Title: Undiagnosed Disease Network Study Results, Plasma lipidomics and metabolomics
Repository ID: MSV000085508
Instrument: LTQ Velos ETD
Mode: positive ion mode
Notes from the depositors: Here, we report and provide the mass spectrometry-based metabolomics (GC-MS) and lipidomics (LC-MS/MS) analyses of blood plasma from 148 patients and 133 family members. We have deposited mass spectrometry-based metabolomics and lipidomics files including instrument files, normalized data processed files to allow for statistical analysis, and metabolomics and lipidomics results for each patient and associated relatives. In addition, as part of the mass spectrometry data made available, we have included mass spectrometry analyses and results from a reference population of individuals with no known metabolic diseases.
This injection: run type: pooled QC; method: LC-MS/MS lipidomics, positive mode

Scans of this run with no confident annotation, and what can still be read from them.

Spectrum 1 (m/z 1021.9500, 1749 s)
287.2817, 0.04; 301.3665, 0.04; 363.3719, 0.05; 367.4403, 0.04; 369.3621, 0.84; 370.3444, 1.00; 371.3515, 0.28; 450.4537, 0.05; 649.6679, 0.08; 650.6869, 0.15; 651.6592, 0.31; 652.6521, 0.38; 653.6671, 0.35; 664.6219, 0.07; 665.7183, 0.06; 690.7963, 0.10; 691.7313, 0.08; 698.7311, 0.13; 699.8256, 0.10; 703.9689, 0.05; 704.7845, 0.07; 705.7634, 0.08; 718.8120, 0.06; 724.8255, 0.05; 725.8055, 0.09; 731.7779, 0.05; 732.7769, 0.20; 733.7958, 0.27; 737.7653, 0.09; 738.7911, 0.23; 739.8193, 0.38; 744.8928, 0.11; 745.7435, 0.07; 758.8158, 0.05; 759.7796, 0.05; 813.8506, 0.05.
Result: Ion formula probably C72H123O2+. The selected precursor is its M+2 isotope peak.

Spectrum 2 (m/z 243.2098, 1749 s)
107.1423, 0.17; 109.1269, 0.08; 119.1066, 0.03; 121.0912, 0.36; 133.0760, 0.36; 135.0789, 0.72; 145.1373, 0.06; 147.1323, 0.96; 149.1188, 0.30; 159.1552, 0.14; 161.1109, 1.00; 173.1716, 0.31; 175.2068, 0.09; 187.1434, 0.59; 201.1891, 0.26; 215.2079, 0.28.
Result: Ion formula C18H27+; adduct and structure open. This scan alone may not settle the call. Some main peaks are unassigned, so the spectrum may be mixed.

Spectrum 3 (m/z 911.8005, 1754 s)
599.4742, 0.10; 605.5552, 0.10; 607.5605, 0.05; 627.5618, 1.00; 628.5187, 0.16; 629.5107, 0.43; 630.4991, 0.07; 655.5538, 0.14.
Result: Ion formula C57H108NaO6+; adduct and structure open. This scan alone may not settle the call.

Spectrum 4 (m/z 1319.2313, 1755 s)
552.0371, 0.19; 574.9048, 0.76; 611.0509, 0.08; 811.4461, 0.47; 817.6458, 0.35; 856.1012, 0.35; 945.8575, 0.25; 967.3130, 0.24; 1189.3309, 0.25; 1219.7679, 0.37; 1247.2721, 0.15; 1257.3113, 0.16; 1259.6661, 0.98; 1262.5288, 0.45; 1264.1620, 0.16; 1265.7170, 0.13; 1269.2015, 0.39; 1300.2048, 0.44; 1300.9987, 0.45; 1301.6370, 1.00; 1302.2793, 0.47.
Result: Ion formula probably C90H160NO4+. This ion alone may not settle the call.

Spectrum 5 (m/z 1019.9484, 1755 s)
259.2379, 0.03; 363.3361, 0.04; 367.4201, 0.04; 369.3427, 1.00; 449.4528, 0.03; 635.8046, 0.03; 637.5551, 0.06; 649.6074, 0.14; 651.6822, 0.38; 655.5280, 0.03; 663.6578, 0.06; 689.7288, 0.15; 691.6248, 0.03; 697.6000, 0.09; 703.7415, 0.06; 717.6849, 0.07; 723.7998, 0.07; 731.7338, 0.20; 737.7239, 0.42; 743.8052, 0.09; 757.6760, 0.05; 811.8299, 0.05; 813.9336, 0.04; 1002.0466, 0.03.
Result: Ion formula probably C72H123O2+. This scan alone may not settle the call. Some main peaks are unassigned, so the spectrum may be mixed.

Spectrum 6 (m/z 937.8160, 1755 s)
597.4955, 0.04; 599.5621, 0.12 C37H75O5+; 603.5464, 0.04; 625.5830, 0.51; 626.5939, 0.09; 627.6041, 0.26; 628.5933, 0.05; 631.6304, 0.03; 633.6557, 0.10 C43H85O2+; 653.6210, 0.32; 654.6627, 0.07; 655.6243, 1.00 C41H83O5+; 656.6080, 0.20; 681.6331, 0.19; 682.6829, 0.04; 683.6654, 0.04.
Result: Ion C59H110NaO6+, likely [M+Na]+ of C59H110O6; structure open. Likely class: Glycerolipids. This scan alone may not settle the call. (p = 0.87)

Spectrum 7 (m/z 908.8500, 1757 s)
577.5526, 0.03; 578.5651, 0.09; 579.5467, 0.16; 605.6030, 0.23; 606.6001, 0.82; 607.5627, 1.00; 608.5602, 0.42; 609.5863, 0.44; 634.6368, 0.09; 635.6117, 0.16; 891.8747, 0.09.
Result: Ion formula probably C57H112NO6+. The selected precursor is its M+2 isotope peak.

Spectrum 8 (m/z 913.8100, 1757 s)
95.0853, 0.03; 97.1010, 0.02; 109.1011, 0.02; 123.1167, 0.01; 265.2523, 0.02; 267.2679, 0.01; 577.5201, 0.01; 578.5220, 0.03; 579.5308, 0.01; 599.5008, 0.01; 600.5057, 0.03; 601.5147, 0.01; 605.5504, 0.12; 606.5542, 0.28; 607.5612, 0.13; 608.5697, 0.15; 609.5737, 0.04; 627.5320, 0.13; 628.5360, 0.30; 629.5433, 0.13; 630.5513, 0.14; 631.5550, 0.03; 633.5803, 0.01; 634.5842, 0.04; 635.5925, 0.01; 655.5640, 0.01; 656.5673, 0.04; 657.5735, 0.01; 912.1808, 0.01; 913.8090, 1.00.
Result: Fragments with one fitting formula: 109.1011 C8H13+, 97.1010 C7H13+, 95.0853 C7H11+. Formula: undetermined. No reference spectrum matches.

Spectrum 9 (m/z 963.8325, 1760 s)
597.5679, 0.08; 601.5950, 0.08; 623.5756, 1.00; 624.5800, 0.27; 625.5897, 0.07; 659.6589, 0.09; 661.6997, 0.07; 662.7697, 0.04; 679.6182, 0.06 C41H84NaO5+; 681.6790, 0.88; 682.7080, 0.27; 683.6921, 0.77 C44H91O4+; 684.6777, 0.22; 707.6697, 0.08; 708.7122, 0.03; 709.8610, 0.04; 945.8428, 0.07; 946.8846, 0.05.
Result: Ion formula probably C61H112NaO6+.

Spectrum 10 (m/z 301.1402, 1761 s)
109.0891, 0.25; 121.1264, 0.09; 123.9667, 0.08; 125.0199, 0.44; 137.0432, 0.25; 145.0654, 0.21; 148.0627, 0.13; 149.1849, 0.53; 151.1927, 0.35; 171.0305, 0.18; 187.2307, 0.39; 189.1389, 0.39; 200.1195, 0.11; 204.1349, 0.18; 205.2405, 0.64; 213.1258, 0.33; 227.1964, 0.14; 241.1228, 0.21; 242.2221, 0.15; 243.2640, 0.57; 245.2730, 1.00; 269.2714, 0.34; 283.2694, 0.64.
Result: Ion formula probably C16H22NaO4+. This scan alone may not settle the call.

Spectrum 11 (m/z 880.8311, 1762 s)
523.5645, 0.03; 551.5508, 0.10; 579.5338, 1.00 C37H71O4+; 597.5064, 0.08 C36H69O6+; 598.5883, 0.08; 599.5457, 0.12; 600.5652, 0.05; 607.6012, 0.54 C40H79O3+; 623.5397, 0.10; 624.5723, 0.09; 625.5576, 0.06; 635.7292, 0.04.
Result: Ion C55H110NO6+, likely [M+NH4]+ of C55H106O6; structure open. Likely class: Glycerolipids. (p = 0.83)

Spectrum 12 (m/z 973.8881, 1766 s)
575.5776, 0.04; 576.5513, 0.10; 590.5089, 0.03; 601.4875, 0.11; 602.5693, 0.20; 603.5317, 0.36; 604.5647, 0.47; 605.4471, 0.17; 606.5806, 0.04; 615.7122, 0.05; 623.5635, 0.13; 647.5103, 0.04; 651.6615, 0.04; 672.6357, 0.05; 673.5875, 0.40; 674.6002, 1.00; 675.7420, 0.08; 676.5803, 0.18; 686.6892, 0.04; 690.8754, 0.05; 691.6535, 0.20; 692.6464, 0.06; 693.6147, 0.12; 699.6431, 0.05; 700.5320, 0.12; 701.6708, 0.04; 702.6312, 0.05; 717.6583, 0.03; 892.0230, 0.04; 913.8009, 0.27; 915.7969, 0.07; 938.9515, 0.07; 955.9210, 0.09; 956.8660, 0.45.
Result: Ion formula probably C61H117N2O6+. This ion alone may not settle the call.

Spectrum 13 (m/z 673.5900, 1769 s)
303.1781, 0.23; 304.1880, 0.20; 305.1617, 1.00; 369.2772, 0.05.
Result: Ion formula C45H78NaO2+; adduct and structure open. This scan alone may not settle the call. Some main peaks are unassigned, so the spectrum may be mixed.

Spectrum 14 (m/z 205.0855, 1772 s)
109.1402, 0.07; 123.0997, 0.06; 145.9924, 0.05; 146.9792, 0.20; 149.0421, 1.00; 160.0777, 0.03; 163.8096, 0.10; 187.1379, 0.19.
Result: Ion formula probably C12H13O3+. This scan alone may not settle the call. Some main peaks are unassigned, so the spectrum may be mixed.

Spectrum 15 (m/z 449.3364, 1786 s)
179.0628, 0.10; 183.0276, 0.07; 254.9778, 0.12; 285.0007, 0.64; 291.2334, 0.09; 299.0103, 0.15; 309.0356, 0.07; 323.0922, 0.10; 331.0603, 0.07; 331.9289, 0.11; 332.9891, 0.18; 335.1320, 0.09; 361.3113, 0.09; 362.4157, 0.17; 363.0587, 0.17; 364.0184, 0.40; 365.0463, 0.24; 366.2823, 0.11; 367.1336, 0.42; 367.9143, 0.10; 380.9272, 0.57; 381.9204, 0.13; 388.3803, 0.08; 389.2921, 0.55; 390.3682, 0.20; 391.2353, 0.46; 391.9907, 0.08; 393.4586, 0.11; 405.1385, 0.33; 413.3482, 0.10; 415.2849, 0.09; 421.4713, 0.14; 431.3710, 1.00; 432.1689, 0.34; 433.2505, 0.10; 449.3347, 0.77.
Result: Ion formula probably C26H45N2O4+. This scan alone may not settle the call. Some main peaks are unassigned, so the spectrum may be mixed.
